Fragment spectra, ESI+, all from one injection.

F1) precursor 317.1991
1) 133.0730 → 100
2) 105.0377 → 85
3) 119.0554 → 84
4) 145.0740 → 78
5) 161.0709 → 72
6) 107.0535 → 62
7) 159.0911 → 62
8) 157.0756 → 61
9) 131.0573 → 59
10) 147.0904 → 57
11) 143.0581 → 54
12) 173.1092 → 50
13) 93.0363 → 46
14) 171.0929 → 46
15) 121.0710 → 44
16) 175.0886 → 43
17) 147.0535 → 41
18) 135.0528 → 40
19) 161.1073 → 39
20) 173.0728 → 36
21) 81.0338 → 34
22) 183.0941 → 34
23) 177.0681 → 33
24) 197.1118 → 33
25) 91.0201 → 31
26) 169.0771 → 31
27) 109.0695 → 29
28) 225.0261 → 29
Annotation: Fragments with one fitting formula: 161.1073 C10H13N2+, 159.0911 C10H11N2+, 157.0756 C10H9N2+, 81.0338 C5H5O+. Eluted at 288 s.

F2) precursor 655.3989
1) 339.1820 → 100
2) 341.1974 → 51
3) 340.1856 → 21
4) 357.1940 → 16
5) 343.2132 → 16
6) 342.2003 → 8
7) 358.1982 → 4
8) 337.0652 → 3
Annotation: Ion formula probably C40H56NaO6+. Eluted at 288 s.

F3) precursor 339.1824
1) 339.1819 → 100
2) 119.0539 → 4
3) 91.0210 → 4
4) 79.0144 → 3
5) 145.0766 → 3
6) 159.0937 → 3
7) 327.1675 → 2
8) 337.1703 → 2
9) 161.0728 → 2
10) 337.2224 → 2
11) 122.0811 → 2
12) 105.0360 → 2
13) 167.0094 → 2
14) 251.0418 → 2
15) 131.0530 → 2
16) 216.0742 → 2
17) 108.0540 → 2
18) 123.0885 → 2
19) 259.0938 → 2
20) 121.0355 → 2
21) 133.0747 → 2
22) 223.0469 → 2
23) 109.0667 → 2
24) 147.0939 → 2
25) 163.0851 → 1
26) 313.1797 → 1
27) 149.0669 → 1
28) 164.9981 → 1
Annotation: The ion is C18H27O6+. May be an in-source fragment. Eluted at 289 s.

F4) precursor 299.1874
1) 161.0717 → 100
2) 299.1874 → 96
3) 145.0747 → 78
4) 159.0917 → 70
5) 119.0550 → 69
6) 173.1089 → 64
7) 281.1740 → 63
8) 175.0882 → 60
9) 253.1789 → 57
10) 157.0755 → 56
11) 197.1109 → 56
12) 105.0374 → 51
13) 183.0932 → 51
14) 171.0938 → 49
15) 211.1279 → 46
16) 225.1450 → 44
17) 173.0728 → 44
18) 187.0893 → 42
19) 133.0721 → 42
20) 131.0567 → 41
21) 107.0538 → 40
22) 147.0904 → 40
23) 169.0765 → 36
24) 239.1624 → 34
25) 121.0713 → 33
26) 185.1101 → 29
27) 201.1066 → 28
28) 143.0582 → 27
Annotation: Fragments with one fitting formula: 169.0765 C11H9N2+, 159.0917 C10H11N2+, 157.0755 C10H9N2+. Eluted at 290 s.

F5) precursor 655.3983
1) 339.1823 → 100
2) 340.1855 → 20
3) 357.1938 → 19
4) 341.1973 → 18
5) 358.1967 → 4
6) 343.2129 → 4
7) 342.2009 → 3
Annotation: Ion formula probably C40H56NaO6+. Eluted at 291 s.

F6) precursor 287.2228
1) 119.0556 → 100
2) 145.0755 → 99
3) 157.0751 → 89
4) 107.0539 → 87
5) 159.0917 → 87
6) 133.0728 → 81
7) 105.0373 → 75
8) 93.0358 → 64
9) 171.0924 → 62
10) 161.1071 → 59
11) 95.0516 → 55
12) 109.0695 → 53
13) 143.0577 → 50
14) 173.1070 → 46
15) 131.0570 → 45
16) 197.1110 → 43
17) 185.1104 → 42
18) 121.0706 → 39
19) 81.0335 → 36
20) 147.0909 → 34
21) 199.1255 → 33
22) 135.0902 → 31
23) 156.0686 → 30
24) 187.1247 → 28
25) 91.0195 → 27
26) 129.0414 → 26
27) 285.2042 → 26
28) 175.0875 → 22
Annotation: Fragments with one fitting formula: 173.1070 C11H13N2+, 161.1071 C10H13N2+, 159.0917 C10H11N2+, 145.0755 C9H9N2+, 81.0335 C5H5O+. Eluted at 293 s.

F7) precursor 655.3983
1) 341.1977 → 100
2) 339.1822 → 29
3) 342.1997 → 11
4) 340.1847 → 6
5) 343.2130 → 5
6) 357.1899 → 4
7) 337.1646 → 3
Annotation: Ion formula probably C40H56NaO6+. Eluted at 293 s.

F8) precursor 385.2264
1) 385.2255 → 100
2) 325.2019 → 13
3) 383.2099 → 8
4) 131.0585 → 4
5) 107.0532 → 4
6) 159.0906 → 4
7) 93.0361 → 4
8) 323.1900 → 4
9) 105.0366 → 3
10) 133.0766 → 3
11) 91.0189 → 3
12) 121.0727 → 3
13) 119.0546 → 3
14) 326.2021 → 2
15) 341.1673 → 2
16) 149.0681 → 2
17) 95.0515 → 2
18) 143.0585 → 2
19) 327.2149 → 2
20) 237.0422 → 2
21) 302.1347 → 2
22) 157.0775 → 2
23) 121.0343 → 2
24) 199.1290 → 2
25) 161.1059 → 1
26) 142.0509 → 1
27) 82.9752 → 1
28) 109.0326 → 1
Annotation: Fragments with one fitting formula: 133.0766 C8H9N2+. Eluted at 295 s.

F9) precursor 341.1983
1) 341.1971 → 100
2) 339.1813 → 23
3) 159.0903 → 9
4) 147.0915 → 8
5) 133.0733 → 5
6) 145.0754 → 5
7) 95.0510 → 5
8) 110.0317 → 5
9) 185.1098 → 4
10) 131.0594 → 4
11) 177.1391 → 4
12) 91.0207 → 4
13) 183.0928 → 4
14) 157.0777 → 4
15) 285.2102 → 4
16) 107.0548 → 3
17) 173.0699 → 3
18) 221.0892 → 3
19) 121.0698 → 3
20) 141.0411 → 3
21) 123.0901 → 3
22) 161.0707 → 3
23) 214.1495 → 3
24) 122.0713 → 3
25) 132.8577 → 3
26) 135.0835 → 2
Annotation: Fragments with one fitting formula: 147.0915 C9H11N2+, 145.0754 C9H9N2+, 122.0713 C6H8N3+. Eluted at 297 s.

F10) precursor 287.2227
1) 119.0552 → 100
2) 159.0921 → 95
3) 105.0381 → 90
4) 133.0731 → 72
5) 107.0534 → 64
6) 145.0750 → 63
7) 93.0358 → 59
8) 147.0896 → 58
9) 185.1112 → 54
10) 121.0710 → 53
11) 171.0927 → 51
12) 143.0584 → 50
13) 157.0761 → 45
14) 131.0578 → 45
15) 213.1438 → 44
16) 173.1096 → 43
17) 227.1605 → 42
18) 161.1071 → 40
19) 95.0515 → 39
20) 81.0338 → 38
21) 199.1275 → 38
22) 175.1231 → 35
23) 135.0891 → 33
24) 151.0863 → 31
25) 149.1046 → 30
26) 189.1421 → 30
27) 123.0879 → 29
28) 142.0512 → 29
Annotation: Fragments with one fitting formula: 161.1071 C10H13N2+, 159.0921 C10H11N2+, 157.0761 C10H9N2+, 81.0338 C5H5O+. Eluted at 297 s.

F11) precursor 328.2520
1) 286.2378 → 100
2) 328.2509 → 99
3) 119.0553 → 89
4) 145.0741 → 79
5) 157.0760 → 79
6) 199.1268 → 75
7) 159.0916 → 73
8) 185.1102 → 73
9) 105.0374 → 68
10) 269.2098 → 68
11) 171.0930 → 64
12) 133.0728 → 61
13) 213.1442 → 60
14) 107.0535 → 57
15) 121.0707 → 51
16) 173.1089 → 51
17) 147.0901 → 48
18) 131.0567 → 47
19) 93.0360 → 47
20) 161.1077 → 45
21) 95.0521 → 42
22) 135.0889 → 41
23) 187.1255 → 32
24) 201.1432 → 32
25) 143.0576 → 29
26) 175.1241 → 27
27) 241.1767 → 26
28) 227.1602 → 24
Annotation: No confident match or formula. Eluted at 299 s.

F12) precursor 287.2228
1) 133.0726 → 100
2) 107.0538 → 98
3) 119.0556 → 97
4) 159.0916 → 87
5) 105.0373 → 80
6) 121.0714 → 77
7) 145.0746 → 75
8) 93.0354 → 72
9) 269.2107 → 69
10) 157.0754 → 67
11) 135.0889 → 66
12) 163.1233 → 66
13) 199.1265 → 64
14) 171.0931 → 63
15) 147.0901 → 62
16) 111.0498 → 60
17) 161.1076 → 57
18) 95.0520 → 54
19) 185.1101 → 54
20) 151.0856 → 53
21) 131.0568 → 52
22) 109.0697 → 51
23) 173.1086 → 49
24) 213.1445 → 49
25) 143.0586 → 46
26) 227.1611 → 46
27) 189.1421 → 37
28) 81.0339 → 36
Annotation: Losses from the precursor: H2O to 269.2107. Fragments with one fitting formula: 163.1233 C10H15N2+, 161.1076 C10H13N2+, 159.0916 C10H11N2+, 157.0754 C10H9N2+, 81.0339 C5H5O+. Eluted at 299 s.

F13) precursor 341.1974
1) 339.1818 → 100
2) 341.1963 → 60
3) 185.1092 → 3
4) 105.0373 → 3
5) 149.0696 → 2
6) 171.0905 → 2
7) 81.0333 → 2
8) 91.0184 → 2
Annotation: Ion formula probably C18H29O6+. May be an in-source fragment. Eluted at 300 s.

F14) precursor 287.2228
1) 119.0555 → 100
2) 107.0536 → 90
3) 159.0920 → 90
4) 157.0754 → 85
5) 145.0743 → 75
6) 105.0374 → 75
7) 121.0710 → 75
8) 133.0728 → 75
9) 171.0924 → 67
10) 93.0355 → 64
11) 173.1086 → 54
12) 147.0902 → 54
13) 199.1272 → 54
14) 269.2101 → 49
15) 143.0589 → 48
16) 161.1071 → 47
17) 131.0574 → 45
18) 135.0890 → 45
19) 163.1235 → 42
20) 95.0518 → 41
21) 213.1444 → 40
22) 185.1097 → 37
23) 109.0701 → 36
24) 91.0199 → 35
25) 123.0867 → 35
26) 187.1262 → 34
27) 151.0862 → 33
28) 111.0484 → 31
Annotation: Fragments with one fitting formula: 163.1235 C10H15N2+, 161.1071 C10H13N2+, 159.0920 C10H11N2+, 157.0754 C10H9N2+. Eluted at 300 s.

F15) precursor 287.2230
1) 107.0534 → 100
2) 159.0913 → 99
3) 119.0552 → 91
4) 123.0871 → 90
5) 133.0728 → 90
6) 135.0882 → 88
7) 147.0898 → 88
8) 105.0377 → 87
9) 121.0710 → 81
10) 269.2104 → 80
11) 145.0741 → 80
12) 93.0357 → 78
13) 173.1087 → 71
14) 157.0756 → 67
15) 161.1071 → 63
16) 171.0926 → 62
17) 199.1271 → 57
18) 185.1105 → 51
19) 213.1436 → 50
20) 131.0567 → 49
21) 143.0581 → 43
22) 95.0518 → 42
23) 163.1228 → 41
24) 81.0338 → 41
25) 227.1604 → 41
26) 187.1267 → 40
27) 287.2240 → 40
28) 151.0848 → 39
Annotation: Fragments with one fitting formula: 163.1228 C10H15N2+, 161.1071 C10H13N2+, 159.0913 C10H11N2+, 157.0756 C10H9N2+, 81.0338 C5H5O+. Eluted at 302 s.

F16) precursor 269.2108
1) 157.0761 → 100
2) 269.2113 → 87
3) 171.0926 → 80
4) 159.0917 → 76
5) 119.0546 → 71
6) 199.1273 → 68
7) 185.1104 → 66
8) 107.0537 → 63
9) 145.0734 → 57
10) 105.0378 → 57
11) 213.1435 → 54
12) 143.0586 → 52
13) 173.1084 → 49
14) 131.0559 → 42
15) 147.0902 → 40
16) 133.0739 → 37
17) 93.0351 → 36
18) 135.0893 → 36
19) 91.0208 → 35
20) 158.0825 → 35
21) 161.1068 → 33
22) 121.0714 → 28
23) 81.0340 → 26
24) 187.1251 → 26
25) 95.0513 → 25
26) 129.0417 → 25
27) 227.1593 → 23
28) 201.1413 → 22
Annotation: Fragments with one fitting formula: 81.0340 C5H5O+. Eluted at 304 s.

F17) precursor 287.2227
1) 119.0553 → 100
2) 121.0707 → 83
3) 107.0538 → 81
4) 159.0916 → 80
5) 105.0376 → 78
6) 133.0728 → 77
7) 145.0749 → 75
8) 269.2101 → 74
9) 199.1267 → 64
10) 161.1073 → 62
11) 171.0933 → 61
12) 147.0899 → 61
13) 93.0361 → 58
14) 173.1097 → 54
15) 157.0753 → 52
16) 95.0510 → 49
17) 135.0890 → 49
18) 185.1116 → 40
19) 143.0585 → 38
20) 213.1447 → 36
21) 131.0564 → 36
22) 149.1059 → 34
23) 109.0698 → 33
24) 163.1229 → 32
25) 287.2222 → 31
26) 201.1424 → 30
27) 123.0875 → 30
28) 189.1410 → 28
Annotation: Fragments with one fitting formula: 163.1229 C10H15N2+, 161.1073 C10H13N2+, 159.0916 C10H11N2+. Eluted at 305 s.

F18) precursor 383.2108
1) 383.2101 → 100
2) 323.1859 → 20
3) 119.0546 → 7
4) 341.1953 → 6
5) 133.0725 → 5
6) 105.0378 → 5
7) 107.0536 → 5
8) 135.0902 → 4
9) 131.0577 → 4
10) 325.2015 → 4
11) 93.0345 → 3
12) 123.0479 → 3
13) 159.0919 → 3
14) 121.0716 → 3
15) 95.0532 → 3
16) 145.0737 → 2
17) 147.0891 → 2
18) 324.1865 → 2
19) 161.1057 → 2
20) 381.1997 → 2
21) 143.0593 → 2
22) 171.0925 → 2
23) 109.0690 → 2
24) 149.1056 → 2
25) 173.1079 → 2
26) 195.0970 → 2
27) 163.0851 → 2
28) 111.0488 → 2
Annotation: Ion formula probably C26H27N2O+. May be an in-source fragment. Eluted at 306 s.

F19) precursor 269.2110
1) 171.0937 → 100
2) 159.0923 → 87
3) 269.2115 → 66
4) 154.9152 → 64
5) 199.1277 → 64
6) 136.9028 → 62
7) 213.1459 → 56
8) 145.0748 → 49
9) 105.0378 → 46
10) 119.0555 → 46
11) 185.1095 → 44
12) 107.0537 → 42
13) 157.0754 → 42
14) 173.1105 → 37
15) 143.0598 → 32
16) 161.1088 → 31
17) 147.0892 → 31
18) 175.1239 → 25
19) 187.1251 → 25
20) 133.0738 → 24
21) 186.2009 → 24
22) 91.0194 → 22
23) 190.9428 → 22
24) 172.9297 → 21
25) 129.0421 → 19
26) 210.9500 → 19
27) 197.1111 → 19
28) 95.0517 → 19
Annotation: Not annotated. Eluted at 306 s.

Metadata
Organism or sample type: Sarcophyton glaucum
Mass spectrometer: maXis
This injection: method: C18 reverse phase, ESI positive, maXis; extract: dichloromethane-methanol (1:1); genotype: clade F; material: soft coral tissue, dried; latitude and longitude as deposited: 7.08 N, 134.26 E
Data set: Sarcophyton coral samples from Palau
Keywords: coral
